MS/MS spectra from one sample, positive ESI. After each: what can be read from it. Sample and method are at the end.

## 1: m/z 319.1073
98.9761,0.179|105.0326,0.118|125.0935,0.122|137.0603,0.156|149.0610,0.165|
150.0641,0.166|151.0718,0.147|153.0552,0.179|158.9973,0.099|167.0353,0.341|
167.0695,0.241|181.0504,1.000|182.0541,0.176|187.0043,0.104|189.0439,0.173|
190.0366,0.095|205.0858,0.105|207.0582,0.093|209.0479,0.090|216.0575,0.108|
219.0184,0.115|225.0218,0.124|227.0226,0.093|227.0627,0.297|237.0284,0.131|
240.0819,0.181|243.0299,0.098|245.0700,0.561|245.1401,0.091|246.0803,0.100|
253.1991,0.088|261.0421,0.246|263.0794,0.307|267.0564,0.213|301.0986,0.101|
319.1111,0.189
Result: Formula candidates: C11H19N4O5S+ (score 0.21, explains 96%). Losses from the precursor: H2O to 301.0986. tR 204 s.

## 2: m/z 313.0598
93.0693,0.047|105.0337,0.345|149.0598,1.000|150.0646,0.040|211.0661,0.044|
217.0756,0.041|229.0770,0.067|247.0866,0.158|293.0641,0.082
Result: Formula candidates: C13H14ClN2O5+ (score 0.13, explains 81%). tR 225 s.

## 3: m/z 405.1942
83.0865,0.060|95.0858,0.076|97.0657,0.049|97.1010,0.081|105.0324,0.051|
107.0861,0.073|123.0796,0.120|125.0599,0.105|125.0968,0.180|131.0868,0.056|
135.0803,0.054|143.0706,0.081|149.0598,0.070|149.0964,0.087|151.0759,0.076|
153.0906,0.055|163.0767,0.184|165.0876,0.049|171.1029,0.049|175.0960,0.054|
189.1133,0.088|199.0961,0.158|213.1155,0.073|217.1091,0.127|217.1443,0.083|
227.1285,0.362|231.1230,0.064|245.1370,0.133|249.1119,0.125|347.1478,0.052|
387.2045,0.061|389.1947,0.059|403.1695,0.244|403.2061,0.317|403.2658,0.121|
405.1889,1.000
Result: Small ions: 97.1010 C7H13+, 83.0865 C6H11+. tR 262 s.

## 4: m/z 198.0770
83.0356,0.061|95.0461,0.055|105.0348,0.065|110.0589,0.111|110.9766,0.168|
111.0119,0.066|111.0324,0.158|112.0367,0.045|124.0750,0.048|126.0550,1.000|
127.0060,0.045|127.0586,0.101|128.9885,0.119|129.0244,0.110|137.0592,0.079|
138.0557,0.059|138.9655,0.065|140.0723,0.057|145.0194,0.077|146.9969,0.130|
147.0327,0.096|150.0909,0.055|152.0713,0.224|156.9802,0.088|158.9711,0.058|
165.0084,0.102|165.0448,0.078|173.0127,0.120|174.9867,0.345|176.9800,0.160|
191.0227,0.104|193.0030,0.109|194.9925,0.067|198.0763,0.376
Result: C9H12NO4+; most likely C9H11NO4 as [M+H]+. No structure assigned. tR 25 s.

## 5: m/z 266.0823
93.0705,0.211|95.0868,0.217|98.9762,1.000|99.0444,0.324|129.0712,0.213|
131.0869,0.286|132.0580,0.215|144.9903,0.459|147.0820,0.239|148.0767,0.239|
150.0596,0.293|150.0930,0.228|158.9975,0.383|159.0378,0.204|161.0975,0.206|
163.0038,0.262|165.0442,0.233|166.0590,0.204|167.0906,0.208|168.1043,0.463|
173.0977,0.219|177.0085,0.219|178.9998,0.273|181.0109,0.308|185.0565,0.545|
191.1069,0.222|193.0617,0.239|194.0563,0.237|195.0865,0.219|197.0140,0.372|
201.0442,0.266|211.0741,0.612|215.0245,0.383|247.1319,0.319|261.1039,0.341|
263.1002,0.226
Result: Losses from the precursor: H3PO4 to 168.1043. Small ions: 95.0868 C7H11+. tR 192 s.

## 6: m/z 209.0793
77.0381,0.085 (C6H5+ (C5H8O4 lost))|84.9594,0.062|95.0489,0.226 (C6H7O+ (C5H6O3 lost))|98.9753,0.045|102.9716,0.051|
105.0341,1.000 (C7H5O+ (C4H8O3 lost))|121.0644,0.045 (C8H9O+ (C3H4O3 lost))|123.0481,0.049|133.9807,0.056|138.9659,0.137|
140.9836,0.068|141.0178,0.044 (C6H5O4+ (C5H8 lost))|142.9832,0.050|145.0181,0.056|149.0612,0.563 (C9H9O2+ (C2H4O2 lost))|
156.9747,0.226|158.9918,0.061|163.0247,0.055|173.0638,0.049|174.9860,0.737|
175.9874,0.047|176.9873,0.059|184.9709,0.157|192.9944,0.051|197.0081,0.040
Result: Best ion formula, uncertain: C11H13O4+. This scan alone may not settle the call. tR 42 s.

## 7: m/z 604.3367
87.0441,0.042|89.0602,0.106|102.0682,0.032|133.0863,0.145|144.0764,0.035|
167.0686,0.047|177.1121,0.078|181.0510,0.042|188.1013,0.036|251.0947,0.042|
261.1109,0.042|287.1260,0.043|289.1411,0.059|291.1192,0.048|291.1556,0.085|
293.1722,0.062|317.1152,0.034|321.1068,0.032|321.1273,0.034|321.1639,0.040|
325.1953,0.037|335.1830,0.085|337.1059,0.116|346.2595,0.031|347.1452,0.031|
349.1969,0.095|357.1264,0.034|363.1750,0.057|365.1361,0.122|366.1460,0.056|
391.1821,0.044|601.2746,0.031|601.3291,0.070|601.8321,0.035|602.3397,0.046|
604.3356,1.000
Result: Small ions: 89.0602 C4H9O2+, 87.0441 C4H7O2+. Often a marker: 89.0602 (polyethylene glycol unit); isomers are possible. tR 244 s.

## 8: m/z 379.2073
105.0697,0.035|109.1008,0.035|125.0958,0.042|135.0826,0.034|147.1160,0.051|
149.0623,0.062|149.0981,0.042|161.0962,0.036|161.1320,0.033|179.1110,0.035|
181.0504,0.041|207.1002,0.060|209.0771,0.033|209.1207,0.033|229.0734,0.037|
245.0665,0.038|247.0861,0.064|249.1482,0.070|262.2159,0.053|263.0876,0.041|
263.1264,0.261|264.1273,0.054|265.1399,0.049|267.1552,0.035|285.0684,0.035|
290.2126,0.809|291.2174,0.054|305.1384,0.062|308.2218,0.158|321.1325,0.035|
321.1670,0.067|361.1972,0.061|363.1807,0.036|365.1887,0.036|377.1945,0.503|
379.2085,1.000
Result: Formula candidates: C16H31N2O8+ (score 0.48, explains 86%). tR 241 s.

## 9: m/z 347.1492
105.0345,0.067 (C7H5O+)|128.9856,0.064|137.0604,0.081 (C8H9O2+)|183.0803,0.237 (C13H11O+ (C6H12O5 lost))|185.0485,0.089|
189.0436,0.079|201.0460,0.214|202.0479,0.062|203.0621,0.172|207.0545,0.066|
211.0767,1.000 (C14H11O2+ (C5H12O4 lost))|212.0776,0.143|213.0456,0.077|215.0612,0.066|217.0752,0.104|
219.0555,0.171|225.0617,0.062|225.0940,0.191 (C15H13O2+ (C4H10O4 lost))|227.0597,0.060|229.0745,0.067|
232.0879,0.077|233.0955,0.088 (C17H13O+ (C2H10O5 lost))|239.0808,0.057|241.0792,0.114|245.0738,0.073|
247.0928,0.096|249.0875,0.061|251.1067,0.244 (C17H15O2+ (C2H8O4 lost))|253.0841,0.161 (C16H13O3+ (C3H10O3 lost))|257.0721,0.090|
257.0947,0.087 (C19H13O+ (H10O5 lost))|259.0856,0.102|275.1056,0.097 (C19H15O2+ (H8O4 lost))|281.1075,0.169|282.1106,0.060|
299.1181,0.167
Result: C19H23O6+; most likely C19H22O6 as [M+H]+. No structure assigned. This scan alone may not settle the call. tR 167 s.
Structure candidates for C19H22O6 [M+H]+, most likely first: Oc1ccc2cc1-c1cc(ccc1O)CC(O)C(O)CC(O)C(O)C2: 0.32 | Oc1ccc2cc1-c1cc(ccc1O)CC(O)C(O)C(O)CC(O)C2: 0.10 | something else: 0.58

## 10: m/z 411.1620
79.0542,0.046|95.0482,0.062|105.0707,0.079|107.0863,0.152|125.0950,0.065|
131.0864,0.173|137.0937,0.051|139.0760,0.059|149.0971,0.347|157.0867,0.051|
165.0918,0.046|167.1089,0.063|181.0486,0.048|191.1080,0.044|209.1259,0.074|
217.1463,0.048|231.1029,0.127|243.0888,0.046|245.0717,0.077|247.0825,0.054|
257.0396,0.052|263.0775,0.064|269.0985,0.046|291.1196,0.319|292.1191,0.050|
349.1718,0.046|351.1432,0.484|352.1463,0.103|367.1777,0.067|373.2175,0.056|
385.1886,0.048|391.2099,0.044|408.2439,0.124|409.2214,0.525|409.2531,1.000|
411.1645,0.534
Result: Ion formula C18H28NaO9+; adduct and structure open. This scan alone may not settle the call. tR 265 s.

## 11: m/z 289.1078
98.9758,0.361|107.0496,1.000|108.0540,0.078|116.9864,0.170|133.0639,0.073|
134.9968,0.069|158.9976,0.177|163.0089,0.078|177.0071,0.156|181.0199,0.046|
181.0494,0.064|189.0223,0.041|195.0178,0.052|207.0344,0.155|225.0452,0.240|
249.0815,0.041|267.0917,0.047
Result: Best ion formula, uncertain: C14H18NaO5+. The call may need more than this one scan. Much of the strong signal is not assigned to this ion. tR 216 s.

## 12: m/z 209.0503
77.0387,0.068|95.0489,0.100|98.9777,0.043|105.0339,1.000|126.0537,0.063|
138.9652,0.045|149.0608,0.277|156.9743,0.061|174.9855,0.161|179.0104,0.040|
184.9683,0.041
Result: Formula candidates: C8H9N4OS+ (score 0.16, explains 52%). tR 21 s.

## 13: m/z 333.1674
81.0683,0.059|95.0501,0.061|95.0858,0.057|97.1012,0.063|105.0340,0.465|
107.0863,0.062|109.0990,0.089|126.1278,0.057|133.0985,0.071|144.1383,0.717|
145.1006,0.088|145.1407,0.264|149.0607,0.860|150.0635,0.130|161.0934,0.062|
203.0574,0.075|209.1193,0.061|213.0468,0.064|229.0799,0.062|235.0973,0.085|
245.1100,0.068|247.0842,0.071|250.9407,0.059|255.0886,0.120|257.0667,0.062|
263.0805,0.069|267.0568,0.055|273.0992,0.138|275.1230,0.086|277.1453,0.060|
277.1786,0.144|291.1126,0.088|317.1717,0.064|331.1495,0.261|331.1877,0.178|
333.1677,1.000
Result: Small ions: 126.1278 C8H16N+, 107.0863 C8H11+, 97.1012 C7H13+. tR 262 s.

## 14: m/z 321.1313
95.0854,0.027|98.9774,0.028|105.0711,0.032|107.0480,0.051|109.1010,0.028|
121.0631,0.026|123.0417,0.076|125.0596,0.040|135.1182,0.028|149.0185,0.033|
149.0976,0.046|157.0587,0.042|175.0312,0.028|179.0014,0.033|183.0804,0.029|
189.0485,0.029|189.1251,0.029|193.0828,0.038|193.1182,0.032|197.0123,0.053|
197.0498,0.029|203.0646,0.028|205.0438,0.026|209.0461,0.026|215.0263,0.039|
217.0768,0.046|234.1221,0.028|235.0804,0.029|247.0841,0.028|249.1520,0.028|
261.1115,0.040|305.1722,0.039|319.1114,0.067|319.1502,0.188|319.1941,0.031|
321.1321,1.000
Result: Losses from the precursor: C2H4O2 to 261.1115. Small ions: 135.1182 C10H15+. tR 242 s.

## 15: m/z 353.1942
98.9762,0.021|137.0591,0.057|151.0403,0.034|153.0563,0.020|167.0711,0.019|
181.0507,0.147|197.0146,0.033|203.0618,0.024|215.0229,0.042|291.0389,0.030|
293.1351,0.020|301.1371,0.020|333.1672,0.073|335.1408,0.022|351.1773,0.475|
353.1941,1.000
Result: Best ion formula, uncertain: C17H30NaO6+. The call may need more than this one scan. tR 198 s.

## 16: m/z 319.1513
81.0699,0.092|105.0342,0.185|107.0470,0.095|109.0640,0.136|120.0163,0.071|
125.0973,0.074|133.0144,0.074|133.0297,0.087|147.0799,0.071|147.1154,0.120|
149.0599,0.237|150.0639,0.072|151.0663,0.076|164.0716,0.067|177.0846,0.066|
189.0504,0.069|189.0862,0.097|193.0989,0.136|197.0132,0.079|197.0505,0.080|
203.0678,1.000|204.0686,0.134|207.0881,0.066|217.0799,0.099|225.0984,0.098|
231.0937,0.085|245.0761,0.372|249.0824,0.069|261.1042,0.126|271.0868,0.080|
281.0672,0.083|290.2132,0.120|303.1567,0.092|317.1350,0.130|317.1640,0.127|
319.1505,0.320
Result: Best ion formula, uncertain: C18H23O5+. This scan alone may not settle the call. Much of the strong signal is not assigned to this ion. tR 258 s.

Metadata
Sample origin: Homo sapiens
Acquired on: impact
Extract: methanol-water (1:1)
Clinical group: type 1 diabetes
Material: feces
Method: C18 reverse phase, positive ESI, Bruker Maxis Impact
Project: SEED Grants - - Fecal
Keywords: GNPS, SEED Grants, Metabolomics, Fecal
